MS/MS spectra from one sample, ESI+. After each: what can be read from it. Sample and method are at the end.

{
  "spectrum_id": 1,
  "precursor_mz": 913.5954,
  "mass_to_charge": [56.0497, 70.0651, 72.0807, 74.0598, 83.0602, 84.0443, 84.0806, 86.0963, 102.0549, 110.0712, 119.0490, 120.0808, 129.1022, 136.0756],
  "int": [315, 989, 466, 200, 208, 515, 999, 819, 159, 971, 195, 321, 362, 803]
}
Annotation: A weak lead: CAR 16:1;O3, C23H43NO7, [2M+Na]+. This ion alone may not settle the call. Eluted at 288 s.
Peak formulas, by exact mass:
  136.0756 C8H10NO+
  129.1022 C6H13N2O+
  120.0808 C8H10N+
  119.0490 C8H7O+
  102.0549 C4H8NO2+
  86.0963 C5H12N+
  84.0806 C5H10N+
  84.0443 C4H6NO+
  83.0602 C4H7N2+
  74.0598 C3H8NO+
  72.0807 C4H10N+
  70.0651 C4H8N+
  56.0497 C3H6N+

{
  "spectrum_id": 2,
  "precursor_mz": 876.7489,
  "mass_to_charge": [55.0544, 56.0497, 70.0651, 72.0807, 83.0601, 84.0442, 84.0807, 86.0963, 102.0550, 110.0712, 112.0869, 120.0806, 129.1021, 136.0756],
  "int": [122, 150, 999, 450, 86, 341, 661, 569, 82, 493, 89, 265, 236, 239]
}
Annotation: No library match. No formula scored well. By mass alone: 136.0756 C8H10NO+, 129.1021 C6H13N2O+, 120.0806 C8H10N+, 112.0869 C5H10N3+, 110.0712 C5H8N3+, 102.0550 C4H8NO2+, 86.0963 C5H12N+, 84.0807 C5H10N+, 84.0442 C4H6NO+, 83.0601 C4H7N2+, 72.0807 C4H10N+, 70.0651 C4H8N+, 56.0497 C3H6N+, 55.0544 C4H7+. Often a marker: 136.0756 (tyrosine immonium), 120.0806 (phenylalanine immonium), 110.0712 (histidine immonium); isomers are possible. Eluted at 289 s.

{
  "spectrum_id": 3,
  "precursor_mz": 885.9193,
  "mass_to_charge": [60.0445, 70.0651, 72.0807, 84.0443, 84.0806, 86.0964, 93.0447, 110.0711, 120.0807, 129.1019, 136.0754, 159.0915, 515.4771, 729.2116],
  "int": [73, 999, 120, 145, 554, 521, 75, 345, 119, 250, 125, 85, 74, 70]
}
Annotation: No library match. No formula scored well. By mass alone: 159.0915 C10H11N2+, 136.0754 C8H10NO+, 129.1019 C6H13N2O+, 120.0807 C8H10N+, 110.0711 C5H8N3+, 93.0447 C5H5N2+, 86.0964 C5H12N+, 84.0806 C5H10N+, 84.0443 C4H6NO+, 72.0807 C4H10N+, 70.0651 C4H8N+, 60.0445 C2H6NO+. Often a marker: 110.0711 (histidine immonium), 86.0964 (leucine or isoleucine immonium), 84.0806 (lysine or pipecolate immonium); isomers are possible. Eluted at 290 s.

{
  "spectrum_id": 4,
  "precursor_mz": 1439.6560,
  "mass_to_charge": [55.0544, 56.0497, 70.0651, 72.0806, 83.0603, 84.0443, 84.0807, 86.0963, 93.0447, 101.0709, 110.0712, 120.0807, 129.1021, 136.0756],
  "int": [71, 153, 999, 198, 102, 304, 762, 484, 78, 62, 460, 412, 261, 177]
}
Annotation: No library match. No formula scored well. By mass alone: 136.0756 C8H10NO+, 129.1021 C6H13N2O+, 120.0807 C8H10N+, 110.0712 C5H8N3+, 101.0709 C4H9N2O+, 93.0447 C5H5N2+, 86.0963 C5H12N+, 84.0807 C5H10N+, 84.0443 C4H6NO+, 83.0603 C4H7N2+, 72.0806 C4H10N+, 70.0651 C4H8N+, 56.0497 C3H6N+, 55.0544 C4H7+. Often a marker: 136.0756 (tyrosine immonium), 120.0807 (phenylalanine immonium), 110.0712 (histidine immonium); isomers are possible. Eluted at 293 s.

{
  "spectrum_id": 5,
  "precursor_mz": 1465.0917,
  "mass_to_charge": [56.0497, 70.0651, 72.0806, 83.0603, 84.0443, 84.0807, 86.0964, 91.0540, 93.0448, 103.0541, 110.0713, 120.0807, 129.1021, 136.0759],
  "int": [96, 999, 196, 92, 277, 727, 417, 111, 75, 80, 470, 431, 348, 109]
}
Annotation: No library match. No formula scored well. By mass alone: 136.0759 C8H10NO+, 129.1021 C6H13N2O+, 120.0807 C8H10N+, 110.0713 C5H8N3+, 103.0541 C8H7+, 93.0448 C5H5N2+, 91.0540 C7H7+, 86.0964 C5H12N+, 84.0807 C5H10N+, 84.0443 C4H6NO+, 83.0603 C4H7N2+, 72.0806 C4H10N+, 70.0651 C4H8N+, 56.0497 C3H6N+. Often a marker: 120.0807 (phenylalanine immonium), 110.0713 (histidine immonium), 86.0964 (leucine or isoleucine immonium); isomers are possible. Eluted at 299 s.

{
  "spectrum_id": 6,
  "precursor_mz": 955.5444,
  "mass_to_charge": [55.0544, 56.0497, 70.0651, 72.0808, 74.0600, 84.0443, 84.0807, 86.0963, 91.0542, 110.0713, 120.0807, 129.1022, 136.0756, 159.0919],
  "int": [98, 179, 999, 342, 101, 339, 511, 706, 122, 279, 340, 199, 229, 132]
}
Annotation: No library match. No formula scored well. By mass alone: 159.0919 C10H11N2+, 136.0756 C8H10NO+, 129.1022 C6H13N2O+, 120.0807 C8H10N+, 110.0713 C5H8N3+, 91.0542 C7H7+, 86.0963 C5H12N+, 84.0807 C5H10N+, 84.0443 C4H6NO+, 74.0600 C3H8NO+, 72.0808 C4H10N+, 70.0651 C4H8N+, 56.0497 C3H6N+, 55.0544 C4H7+. Often a marker: 136.0756 (tyrosine immonium), 120.0807 (phenylalanine immonium), 110.0713 (histidine immonium); isomers are possible. Eluted at 303 s.

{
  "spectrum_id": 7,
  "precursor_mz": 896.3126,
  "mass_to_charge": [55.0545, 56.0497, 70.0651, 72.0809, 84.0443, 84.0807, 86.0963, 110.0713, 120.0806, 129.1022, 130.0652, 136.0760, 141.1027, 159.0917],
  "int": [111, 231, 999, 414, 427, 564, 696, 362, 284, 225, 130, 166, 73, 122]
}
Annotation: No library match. No formula scored well. By mass alone: 159.0917 C10H11N2+, 136.0760 C8H10NO+, 130.0652 C9H8N+, 129.1022 C6H13N2O+, 120.0806 C8H10N+, 110.0713 C5H8N3+, 86.0963 C5H12N+, 84.0807 C5H10N+, 84.0443 C4H6NO+, 72.0809 C4H10N+, 70.0651 C4H8N+, 56.0497 C3H6N+, 55.0545 C4H7+. Often a marker: 136.0760 (tyrosine immonium), 120.0806 (phenylalanine immonium), 110.0713 (histidine immonium); isomers are possible. Eluted at 305 s.

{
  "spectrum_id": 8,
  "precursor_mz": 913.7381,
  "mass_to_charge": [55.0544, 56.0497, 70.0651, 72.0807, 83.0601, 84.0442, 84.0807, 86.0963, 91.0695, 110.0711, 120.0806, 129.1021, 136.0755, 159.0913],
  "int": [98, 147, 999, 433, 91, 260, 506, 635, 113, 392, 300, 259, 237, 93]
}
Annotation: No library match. No formula scored well. By mass alone: 159.0913 C10H11N2+, 136.0755 C8H10NO+, 129.1021 C6H13N2O+, 120.0806 C8H10N+, 110.0711 C5H8N3+, 86.0963 C5H12N+, 84.0807 C5H10N+, 84.0442 C4H6NO+, 83.0601 C4H7N2+, 72.0807 C4H10N+, 70.0651 C4H8N+, 56.0497 C3H6N+, 55.0544 C4H7+. Often a marker: 136.0755 (tyrosine immonium), 120.0806 (phenylalanine immonium), 110.0711 (histidine immonium); isomers are possible. Eluted at 305 s.

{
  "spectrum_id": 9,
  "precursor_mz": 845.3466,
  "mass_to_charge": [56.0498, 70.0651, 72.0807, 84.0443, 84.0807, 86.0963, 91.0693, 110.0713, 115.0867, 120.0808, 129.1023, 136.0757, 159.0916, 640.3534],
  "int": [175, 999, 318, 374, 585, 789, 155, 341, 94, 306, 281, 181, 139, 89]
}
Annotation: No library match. No formula scored well. By mass alone: 159.0916 C10H11N2+, 136.0757 C8H10NO+, 129.1023 C6H13N2O+, 120.0808 C8H10N+, 115.0867 C5H11N2O+, 110.0713 C5H8N3+, 86.0963 C5H12N+, 84.0807 C5H10N+, 84.0443 C4H6NO+, 72.0807 C4H10N+, 70.0651 C4H8N+, 56.0498 C3H6N+. Often a marker: 136.0757 (tyrosine immonium), 120.0808 (phenylalanine immonium), 110.0713 (histidine immonium); isomers are possible. Eluted at 305 s.

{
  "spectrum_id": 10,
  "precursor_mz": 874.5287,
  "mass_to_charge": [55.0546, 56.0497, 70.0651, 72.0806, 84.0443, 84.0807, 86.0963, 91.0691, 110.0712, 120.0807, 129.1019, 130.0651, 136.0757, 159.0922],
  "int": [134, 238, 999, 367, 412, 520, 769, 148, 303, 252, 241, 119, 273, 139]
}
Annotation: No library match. No formula scored well. By mass alone: 136.0757 C8H10NO+, 130.0651 C9H8N+, 129.1019 C6H13N2O+, 120.0807 C8H10N+, 110.0712 C5H8N3+, 86.0963 C5H12N+, 84.0807 C5H10N+, 84.0443 C4H6NO+, 72.0806 C4H10N+, 70.0651 C4H8N+, 56.0497 C3H6N+, 55.0546 C4H7+. Often a marker: 136.0757 (tyrosine immonium), 120.0807 (phenylalanine immonium), 110.0712 (histidine immonium); isomers are possible. Eluted at 306 s.

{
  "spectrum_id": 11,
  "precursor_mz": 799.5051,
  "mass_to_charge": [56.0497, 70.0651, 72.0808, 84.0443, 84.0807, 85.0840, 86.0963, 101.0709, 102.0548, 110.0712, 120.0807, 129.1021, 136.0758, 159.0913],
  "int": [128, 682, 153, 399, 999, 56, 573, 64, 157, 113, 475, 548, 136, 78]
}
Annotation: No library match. No formula scored well. By mass alone: 159.0913 C10H11N2+, 136.0758 C8H10NO+, 129.1021 C6H13N2O+, 120.0807 C8H10N+, 110.0712 C5H8N3+, 102.0548 C4H8NO2+, 101.0709 C4H9N2O+, 86.0963 C5H12N+, 84.0807 C5H10N+, 84.0443 C4H6NO+, 72.0808 C4H10N+, 70.0651 C4H8N+, 56.0497 C3H6N+. Often a marker: 120.0807 (phenylalanine immonium), 86.0963 (leucine or isoleucine immonium), 84.0807 (lysine or pipecolate immonium); isomers are possible. Eluted at 307 s.

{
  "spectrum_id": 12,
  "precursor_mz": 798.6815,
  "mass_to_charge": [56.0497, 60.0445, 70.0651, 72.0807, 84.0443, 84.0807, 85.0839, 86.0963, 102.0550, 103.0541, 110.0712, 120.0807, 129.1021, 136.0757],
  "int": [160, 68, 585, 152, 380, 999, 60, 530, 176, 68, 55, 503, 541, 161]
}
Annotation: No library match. No formula scored well. By mass alone: 136.0757 C8H10NO+, 129.1021 C6H13N2O+, 120.0807 C8H10N+, 110.0712 C5H8N3+, 103.0541 C8H7+, 102.0550 C4H8NO2+, 86.0963 C5H12N+, 84.0807 C5H10N+, 84.0443 C4H6NO+, 72.0807 C4H10N+, 70.0651 C4H8N+, 60.0445 C2H6NO+, 56.0497 C3H6N+. Often a marker: 136.0757 (tyrosine immonium), 120.0807 (phenylalanine immonium), 86.0963 (leucine or isoleucine immonium); isomers are possible. Eluted at 307 s.

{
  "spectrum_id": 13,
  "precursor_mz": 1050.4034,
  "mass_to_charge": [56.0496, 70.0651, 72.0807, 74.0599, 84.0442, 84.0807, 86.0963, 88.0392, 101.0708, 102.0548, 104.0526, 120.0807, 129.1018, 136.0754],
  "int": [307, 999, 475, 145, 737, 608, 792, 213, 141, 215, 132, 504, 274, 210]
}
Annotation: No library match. No formula scored well. By mass alone: 136.0754 C8H10NO+, 129.1018 C6H13N2O+, 120.0807 C8H10N+, 102.0548 C4H8NO2+, 101.0708 C4H9N2O+, 88.0392 C3H6NO2+, 86.0963 C5H12N+, 84.0807 C5H10N+, 84.0442 C4H6NO+, 74.0599 C3H8NO+, 72.0807 C4H10N+, 70.0651 C4H8N+, 56.0496 C3H6N+. Often a marker: 136.0754 (tyrosine immonium), 120.0807 (phenylalanine immonium), 86.0963 (leucine or isoleucine immonium); isomers are possible. Eluted at 315 s.

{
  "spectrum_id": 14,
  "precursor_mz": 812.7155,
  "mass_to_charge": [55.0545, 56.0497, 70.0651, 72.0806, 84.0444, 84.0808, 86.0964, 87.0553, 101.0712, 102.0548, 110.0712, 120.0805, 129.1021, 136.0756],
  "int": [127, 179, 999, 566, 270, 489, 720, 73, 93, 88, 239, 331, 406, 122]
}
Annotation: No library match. No formula scored well. By mass alone: 136.0756 C8H10NO+, 129.1021 C6H13N2O+, 120.0805 C8H10N+, 110.0712 C5H8N3+, 102.0548 C4H8NO2+, 101.0712 C4H9N2O+, 87.0553 C3H7N2O+, 86.0964 C5H12N+, 84.0808 C5H10N+, 84.0444 C4H6NO+, 72.0806 C4H10N+, 70.0651 C4H8N+, 56.0497 C3H6N+, 55.0545 C4H7+. Often a marker: 120.0805 (phenylalanine immonium), 110.0712 (histidine immonium), 86.0964 (leucine or isoleucine immonium); isomers are possible. Eluted at 317 s.

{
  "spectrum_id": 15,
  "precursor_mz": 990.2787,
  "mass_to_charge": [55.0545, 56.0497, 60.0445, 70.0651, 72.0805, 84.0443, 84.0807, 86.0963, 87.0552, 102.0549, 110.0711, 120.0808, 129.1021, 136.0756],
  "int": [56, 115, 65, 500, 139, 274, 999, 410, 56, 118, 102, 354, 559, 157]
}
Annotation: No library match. No formula scored well. By mass alone: 136.0756 C8H10NO+, 129.1021 C6H13N2O+, 120.0808 C8H10N+, 110.0711 C5H8N3+, 102.0549 C4H8NO2+, 87.0552 C3H7N2O+, 86.0963 C5H12N+, 84.0807 C5H10N+, 84.0443 C4H6NO+, 72.0805 C4H10N+, 70.0651 C4H8N+, 60.0445 C2H6NO+, 56.0497 C3H6N+, 55.0545 C4H7+. Often a marker: 136.0756 (tyrosine immonium), 120.0808 (phenylalanine immonium), 86.0963 (leucine or isoleucine immonium); isomers are possible. Eluted at 318 s.

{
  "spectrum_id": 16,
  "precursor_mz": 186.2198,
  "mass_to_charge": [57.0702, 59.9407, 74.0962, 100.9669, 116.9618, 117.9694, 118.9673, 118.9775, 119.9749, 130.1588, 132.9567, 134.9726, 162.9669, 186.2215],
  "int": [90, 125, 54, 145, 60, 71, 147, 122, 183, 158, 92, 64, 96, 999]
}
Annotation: Ion formula C12H28N+; adduct and structure open. Eluted at 443 s.

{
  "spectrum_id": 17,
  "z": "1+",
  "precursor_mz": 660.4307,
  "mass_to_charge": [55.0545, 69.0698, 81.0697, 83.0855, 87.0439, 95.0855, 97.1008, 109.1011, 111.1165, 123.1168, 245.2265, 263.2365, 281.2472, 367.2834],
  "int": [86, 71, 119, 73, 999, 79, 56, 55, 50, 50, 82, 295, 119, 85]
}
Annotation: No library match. Ranked ion formulas (unconfirmed): C34H62NO11+ 0.77. Top candidate: [M+NH4]+ of C34H58O11. Assuming C34H62NO11+: peaks explained: 367.2834 C22H39O4+, 281.2472 C18H33O2+, 263.2365 C18H31O+, 245.2265 C18H29+, 123.1168 C9H15+, 111.1165 C8H15+, 109.1011 C8H13+, 97.1008 C7H13+, 95.0855 C7H11+, 87.0439 C4H7O2+, 83.0855 C6H11+, 81.0697 C6H9+, 69.0698 C5H9+, 55.0545 C4H7+. Eluted at 480 s.

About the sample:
Species: Mus musculus
Instrument: Q Exactive
Run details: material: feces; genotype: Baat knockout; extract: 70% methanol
Study: BAAT knockout mouse metabolome
MassIVE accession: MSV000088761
